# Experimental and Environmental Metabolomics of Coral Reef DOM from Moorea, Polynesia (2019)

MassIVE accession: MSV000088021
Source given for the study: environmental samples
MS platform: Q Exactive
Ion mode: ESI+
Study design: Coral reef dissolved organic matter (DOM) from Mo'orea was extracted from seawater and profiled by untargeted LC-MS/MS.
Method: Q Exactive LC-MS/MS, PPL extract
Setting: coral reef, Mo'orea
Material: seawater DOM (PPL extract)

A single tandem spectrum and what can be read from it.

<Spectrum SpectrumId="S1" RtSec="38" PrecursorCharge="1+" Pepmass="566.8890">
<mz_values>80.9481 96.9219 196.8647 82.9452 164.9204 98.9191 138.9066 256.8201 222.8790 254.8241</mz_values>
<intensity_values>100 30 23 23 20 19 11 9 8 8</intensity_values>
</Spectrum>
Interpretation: Likely inorganic or metal-containing ion. (p = 0.80)
